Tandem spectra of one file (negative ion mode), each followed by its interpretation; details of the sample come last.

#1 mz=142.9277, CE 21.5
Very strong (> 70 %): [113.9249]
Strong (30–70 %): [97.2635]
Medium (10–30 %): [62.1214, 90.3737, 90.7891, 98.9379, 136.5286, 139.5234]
Reads as inorganic or metal-containing ion. This scan alone may not settle the call. Confidence 0.78. Retention 11.1 min.

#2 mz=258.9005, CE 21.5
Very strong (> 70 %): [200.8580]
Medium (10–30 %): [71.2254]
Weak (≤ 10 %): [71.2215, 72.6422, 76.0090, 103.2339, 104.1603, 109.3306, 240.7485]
Reads as inorganic or metal-containing ion. This scan alone may not settle the call. Confidence 0.78. Retention 10.9 min.

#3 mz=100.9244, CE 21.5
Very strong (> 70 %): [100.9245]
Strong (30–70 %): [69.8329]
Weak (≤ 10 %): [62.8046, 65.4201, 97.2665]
Reads as inorganic or metal-containing ion. This scan alone may not settle the call. Confidence 0.78. The spectrum may be mixed. Retention 11.0 min.

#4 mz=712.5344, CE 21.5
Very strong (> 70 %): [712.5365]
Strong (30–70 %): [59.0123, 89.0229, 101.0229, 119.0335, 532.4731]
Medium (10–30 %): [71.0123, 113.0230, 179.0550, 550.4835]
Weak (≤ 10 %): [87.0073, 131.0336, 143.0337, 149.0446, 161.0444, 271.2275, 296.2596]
Ion formula C40H74NO9-; adduct and structure open. Retention 11.2 min.

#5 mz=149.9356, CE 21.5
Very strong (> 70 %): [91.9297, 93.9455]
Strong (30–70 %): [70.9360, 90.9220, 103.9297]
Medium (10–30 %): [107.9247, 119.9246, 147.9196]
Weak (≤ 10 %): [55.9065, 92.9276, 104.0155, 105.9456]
Reads as inorganic or metal-containing ion. Confidence 0.80. Retention 11.1 min.

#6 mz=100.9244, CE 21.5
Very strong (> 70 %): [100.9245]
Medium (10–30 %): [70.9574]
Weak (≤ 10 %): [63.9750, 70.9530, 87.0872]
Reads as inorganic or metal-containing ion. Confidence 0.65. The spectrum may be mixed. Retention 10.9 min.

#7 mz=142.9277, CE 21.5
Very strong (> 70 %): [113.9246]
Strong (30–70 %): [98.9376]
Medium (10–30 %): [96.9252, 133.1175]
Reads as inorganic or metal-containing ion. Confidence 0.65. Retention 10.9 min.

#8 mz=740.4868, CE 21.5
Very strong (> 70 %): [277.2169 [C18H29O2-], 740.4879 [precursor]]
Medium (10–30 %): [70.9561, 255.2321 [C16H31O2-]]
Weak (≤ 10 %): [55.0797, 253.2175 [C16H29O2-], 279.2333 [C18H31O2-], 504.8806, 571.5638]
[M-H]- of C40H72NO9P; a weak lead is CCC=CCC=CCC=CCCCCCCCCCC(=O)OCC(COP(=O)(O)OCCNC(=O)CCCCCCCCCCC)OC(=O)CC or something close to it. Confidence 0.52. Retention 11.1 min.

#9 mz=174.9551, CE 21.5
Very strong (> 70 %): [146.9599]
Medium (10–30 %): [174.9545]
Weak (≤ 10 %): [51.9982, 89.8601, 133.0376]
Reads as inorganic or metal-containing ion. Confidence 0.65. Retention 11.0 min.

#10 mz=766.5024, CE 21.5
Very strong (> 70 %): [279.2326 [C18H31O2-], 766.5037 [precursor]]
Weak (≤ 10 %): [415.2254 [C21H36O6P-], 486.2618, 504.2724 [C24H43NO8P-]]
Likely formula C42H74NO9P ([M-H]-, ion C42H73NO9P-). Confidence 0.77. Retention 11.1 min.
Structure candidates for C42H74NO9P [M-H]-, most likely first: CCCCCC=CCC=CCCCCCCCC(=O)OCC(COP(=O)(O)OCCNC=O)OC(=O)CCCCCCCC=CCC=CCCCCC (in silico), p=15% | other, p=85%

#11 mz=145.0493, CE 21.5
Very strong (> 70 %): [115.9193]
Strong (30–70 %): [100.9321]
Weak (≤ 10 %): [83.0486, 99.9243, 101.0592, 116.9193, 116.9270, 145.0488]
Reads as inorganic or metal-containing ion. Confidence 0.80. The spectrum may be mixed. Retention 11.1 min.

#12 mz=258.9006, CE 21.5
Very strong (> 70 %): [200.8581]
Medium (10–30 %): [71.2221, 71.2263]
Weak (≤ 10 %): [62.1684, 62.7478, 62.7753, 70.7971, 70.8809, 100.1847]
Reads as inorganic or metal-containing ion. This scan alone may not settle the call. Confidence 0.78. Retention 11.0 min.

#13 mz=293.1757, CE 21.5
Very strong (> 70 %): [236.1050 [C13H16O4-•]]
Strong (30–70 %): [221.1545 [C14H21O2- (loss of C3H4O2)], 293.1771 [precursor]]
Weak (≤ 10 %): [86.9711, 88.0619]
Likely formula C17H26O4 ([M-H]-, ion C17H25O4-). Confidence 0.72. Retention 11.0 min.

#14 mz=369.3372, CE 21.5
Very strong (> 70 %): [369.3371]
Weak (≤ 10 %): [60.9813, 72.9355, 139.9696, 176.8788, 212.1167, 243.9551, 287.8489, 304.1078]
Best ion formula, uncertain: C23H45O3-. This scan alone may not settle the call. Retention 11.0 min.

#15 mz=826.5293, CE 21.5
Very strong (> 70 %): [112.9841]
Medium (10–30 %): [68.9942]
Ion formula C42H75F3NO11-; adduct and structure open. Another ion of the same compound would help confirm this. Retention 11.1 min.

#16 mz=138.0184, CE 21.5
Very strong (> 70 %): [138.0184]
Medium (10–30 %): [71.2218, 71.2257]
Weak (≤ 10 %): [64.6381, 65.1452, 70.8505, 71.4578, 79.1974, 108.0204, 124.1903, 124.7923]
Reads as inorganic or metal-containing ion. This scan alone may not settle the call. Confidence 0.78. Retention 11.2 min.

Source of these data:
Source: Solanum lycopersicum
Acquired on: Thermo Q Exactive Plus Orbitrap
Preparation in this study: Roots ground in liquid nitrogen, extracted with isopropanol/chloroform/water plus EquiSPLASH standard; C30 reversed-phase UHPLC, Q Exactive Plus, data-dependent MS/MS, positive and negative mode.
Run details: extract: isopropanol/chloroform/methanol lipid extraction; strain: Moneymaker; method: C30 reversed phase, negative mode; treatment: control (no waterlogging); material: roots
Project: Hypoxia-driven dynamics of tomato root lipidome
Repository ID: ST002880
